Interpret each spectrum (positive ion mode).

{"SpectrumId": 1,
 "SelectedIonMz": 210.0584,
 "data": {"50.0155": [57, "C4H2+•"],"51.0233": [71, "C4H3+"],"53.0026": [17, "C3HO+"],"53.0390": [49, "C4H5+"],"55.0545": [6, "C4H7+"],"55.9347": 21,"56.9651": 79,"57.0702": [35, "C4H9+"],"63.9426": 28,"67.0543": [12, "C5H7+"],"68.0496": [17, "C4H6N+"],"69.0574": 23,"69.0701": [7, "C5H9+"],"84.0445": [18, "C4H6NO+"],"95.0491": [100, "C6H7O+"],"95.0850": [11, "C7H11+"],"97.0074": 24,"105.0446": 23,"116.9661": 47,"120.9808": 6,"141.0004": [61, "C6H5O2S+ (loss of C4H7N)"],"144.9611": 28,"176.9814": 12,"186.9650": 15,"190.9341": 6,"200.9182": 6,"203.9384": 22,"210.0582": [33, "C10H12NO2S+ (precursor)"]}}
Call: Ion formula probably C10H12NO2S+. Another ion of the same compound would help confirm this. Elutes at 0.4 min.

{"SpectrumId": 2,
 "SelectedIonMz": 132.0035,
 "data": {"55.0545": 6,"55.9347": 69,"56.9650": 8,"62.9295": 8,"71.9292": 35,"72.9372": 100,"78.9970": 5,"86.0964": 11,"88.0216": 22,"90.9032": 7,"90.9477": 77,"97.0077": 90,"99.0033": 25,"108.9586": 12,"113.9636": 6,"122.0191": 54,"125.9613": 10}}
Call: No confident formula. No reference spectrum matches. Elutes at 0.6 min.

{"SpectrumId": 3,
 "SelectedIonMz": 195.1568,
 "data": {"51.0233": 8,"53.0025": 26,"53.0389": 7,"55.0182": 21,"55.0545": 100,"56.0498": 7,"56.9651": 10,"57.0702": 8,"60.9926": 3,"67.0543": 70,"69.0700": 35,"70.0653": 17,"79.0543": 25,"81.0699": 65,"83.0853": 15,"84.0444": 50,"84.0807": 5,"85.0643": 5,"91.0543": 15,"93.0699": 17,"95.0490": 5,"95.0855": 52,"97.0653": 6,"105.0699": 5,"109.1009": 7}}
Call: Ion formula probably C12H20NO+. The selected precursor is its M+1 isotope peak. Elutes at 0.7 min.

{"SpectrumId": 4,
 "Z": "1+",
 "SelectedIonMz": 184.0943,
 "data": {"55.0546": [100, "C4H7+"],"69.0699": [31, "C5H9+"],"86.0965": [40, "C5H12N+ (loss of C2H3NaO3)"],"110.0711": 28,"125.0212": [50, "C4H6NaO3+ (loss of C3H9N)"],"143.1100": 25}}
Call: Ion formula probably C7H15NNaO3+. This scan alone may not settle the call. Elutes at 1.2 min.

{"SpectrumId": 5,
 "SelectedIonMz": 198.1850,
 "data": {"53.0025": [6, "C3HO+"],"55.0181": 2,"55.0545": [28, "C4H7+"],"56.0579": 2,"56.9650": 2,"57.0701": [12, "C4H9+"],"60.0810": [22, "C3H10N+"],"67.0543": [5, "C5H7+"],"68.0495": [14, "C4H6N+"],"69.0699": [16, "C5H9+"],"72.0444": 2,"74.0964": [6, "C4H12N+"],"83.0854": [8, "C6H11+"],"95.0603": 66,"96.0639": 3,"96.0888": 2,"154.1338": 25,"198.1852": [100, "C12H24NO+ (precursor)"]}}
Call: The ion is C12H24NO+. Elutes at 1.3 min.
Structure candidates, most likely first: Azacyclotridecan-2-one, O=C1CCCCCCCCCCCN1 as [M+H]+: 39% | 5-aminododecanoic acid, CCCCCCCC(N)CCCC(=O)O as [M+H-H2O]+: 8% | CCCCCCCCC(CN)CC(=O)O as [M+H-H2O]+ (in silico): 5% | something else: 48%

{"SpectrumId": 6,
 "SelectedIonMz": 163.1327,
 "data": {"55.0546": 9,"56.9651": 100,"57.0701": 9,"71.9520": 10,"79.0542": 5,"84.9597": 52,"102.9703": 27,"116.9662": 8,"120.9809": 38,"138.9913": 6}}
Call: Ion formula probably C8H19O3+. Some main peaks are unassigned, so the spectrum may be mixed. Elutes at 1.6 min.

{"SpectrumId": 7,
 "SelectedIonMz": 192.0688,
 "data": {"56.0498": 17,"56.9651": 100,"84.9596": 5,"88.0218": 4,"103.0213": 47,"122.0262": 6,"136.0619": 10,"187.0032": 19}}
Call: C7H14NO3S+; most likely C7H13NO3S as [M+H]+. No structure assigned. Some main peaks are unassigned, so the spectrum may be mixed. Elutes at 1.8 min.

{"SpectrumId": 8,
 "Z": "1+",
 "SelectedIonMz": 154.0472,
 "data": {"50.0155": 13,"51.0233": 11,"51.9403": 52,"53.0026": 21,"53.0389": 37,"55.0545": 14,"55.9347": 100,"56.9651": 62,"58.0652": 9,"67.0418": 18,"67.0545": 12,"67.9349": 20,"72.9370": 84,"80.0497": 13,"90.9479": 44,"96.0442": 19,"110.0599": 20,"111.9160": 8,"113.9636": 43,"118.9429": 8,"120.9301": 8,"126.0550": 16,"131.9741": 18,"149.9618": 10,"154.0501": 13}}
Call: Likely inorganic or metal-containing ion. Elutes at 2.3 min.

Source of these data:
Source: Homo sapiens
Instrument: Q Exactive
Clinical group: first episode psychosis
Material: plasma
Title: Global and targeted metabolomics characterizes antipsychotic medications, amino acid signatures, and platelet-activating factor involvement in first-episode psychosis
